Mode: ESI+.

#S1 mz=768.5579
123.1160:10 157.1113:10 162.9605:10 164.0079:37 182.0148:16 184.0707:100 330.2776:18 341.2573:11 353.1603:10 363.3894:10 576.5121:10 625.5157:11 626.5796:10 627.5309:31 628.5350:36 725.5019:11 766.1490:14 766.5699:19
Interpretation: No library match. Formula: undetermined. Fragments with one fitting formula: 123.1160 C9H15+. Retention 10.9 min.

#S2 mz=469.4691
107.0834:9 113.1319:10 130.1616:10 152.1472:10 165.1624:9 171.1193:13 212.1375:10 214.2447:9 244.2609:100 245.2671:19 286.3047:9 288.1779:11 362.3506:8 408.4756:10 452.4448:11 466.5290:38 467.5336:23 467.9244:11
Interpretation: Tentative composition C29H61N2O2+. Retention 10.4 min.

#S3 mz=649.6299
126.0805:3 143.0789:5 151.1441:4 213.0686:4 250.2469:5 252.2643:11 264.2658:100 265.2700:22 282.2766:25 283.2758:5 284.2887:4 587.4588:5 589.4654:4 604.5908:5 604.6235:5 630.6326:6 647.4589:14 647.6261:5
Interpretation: Tentatively the lipid Cer 42:2;O2 (C42H81NO3, [M+H]+). What was isolated is the M+1 isotope of that ion. Confidence 0.52. Retention 10.4 min.

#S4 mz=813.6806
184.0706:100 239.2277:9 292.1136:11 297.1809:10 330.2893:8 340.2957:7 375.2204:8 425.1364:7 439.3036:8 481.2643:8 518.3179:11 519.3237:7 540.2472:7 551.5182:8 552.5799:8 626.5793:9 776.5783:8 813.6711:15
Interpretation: Tentative composition C47H94N2O6P+. Retention 6.7 min.

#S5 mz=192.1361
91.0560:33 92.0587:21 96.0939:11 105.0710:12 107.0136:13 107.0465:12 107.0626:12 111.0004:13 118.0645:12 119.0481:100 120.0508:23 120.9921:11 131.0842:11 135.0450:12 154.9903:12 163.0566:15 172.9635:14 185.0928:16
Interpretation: Ion C12H18NO+, likely [M+H]+ of C12H17NO; structure open. Some main peaks are unassigned, so the spectrum may be mixed. Retention 5.1 min.

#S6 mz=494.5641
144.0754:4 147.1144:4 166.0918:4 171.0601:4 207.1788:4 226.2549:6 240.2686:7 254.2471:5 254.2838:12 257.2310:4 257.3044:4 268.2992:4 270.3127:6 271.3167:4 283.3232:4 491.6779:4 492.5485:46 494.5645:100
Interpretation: Tentative composition C34H72N+. Retention 11.7 min.

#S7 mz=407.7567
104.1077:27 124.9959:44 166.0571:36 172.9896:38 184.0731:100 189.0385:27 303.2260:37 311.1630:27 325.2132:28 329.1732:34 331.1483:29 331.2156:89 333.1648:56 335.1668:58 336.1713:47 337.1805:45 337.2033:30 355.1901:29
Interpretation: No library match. Formula: undetermined. Fragments with one fitting formula: 104.1077 C5H14NO+. Retention 13.4 min.

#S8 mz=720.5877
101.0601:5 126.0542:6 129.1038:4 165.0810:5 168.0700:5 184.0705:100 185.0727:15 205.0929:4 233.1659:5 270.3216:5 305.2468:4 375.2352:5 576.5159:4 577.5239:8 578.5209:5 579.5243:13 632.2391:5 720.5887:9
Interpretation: The ion is C40H83NO7P+. Retention 7.3 min.

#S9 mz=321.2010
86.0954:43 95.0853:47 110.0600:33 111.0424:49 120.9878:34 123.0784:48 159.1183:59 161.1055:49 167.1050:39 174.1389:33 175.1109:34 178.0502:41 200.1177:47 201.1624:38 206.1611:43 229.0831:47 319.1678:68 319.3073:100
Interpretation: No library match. Formula: undetermined. Fragments with one fitting formula: 95.0853 C7H11+, 86.0954 C5H12N+. Retention 10.3 min.

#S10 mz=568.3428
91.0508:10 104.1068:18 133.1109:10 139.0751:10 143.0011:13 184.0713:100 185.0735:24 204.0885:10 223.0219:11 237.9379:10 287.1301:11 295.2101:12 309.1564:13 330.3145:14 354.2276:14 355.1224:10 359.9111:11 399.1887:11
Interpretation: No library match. Formula: undetermined. Fragments with one fitting formula: 104.1068 C5H14NO+. Retention 6.5 min.

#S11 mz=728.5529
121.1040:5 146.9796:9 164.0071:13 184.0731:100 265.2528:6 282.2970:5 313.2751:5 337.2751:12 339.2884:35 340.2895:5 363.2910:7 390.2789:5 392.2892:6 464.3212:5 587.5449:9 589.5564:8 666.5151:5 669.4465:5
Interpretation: Tentative composition C41H79NO7P+. Likely class: Glycerophospholipids. Confidence 0.58. Retention 9.6 min.
Annotated peaks: 666.5151 C39H73NO5P+ (loss of C2H6O2); 589.5564 C39H73O3+; 392.2892 C20H43NO4P+; 390.2789 C27H36NO+; 339.2884 C21H39O3+; 265.2528 C18H33O+

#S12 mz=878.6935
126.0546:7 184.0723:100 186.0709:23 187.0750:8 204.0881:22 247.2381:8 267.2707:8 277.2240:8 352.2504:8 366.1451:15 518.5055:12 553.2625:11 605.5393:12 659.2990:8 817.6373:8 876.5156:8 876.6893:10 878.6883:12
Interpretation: Ion C52H97NO7P+, likely [M+H]+ of C52H96NO7P; structure open. Likely class: Glycerophospholipids. Confidence 0.75. Retention 8.0 min.
Annotated peaks: 878.6883 precursor; 126.0546 C6H8NO2+

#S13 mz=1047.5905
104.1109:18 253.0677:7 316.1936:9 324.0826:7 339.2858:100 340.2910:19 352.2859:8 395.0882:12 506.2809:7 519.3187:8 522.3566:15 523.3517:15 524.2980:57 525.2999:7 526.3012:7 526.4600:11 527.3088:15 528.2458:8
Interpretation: Tentative composition C48H93N2O18P2+. This ion alone may not settle the call. Retention 6.6 min.

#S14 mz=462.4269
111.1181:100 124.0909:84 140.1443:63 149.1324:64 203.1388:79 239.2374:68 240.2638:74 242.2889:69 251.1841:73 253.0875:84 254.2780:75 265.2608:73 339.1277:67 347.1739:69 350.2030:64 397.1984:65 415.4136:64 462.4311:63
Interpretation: Tentative composition C28H57NNaO2+. This ion alone may not settle the call. Some main peaks are unassigned, so the spectrum may be mixed. Retention 10.6 min.

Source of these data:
Organism: Homo sapiens
MS platform: maXis
Run details: material: cystic fibrosis sputum; dose: pH 5; clinical group: cystic fibrosis; treatment: culture in medium at set pH
Title: WinCF pH Experiment Dec 2015
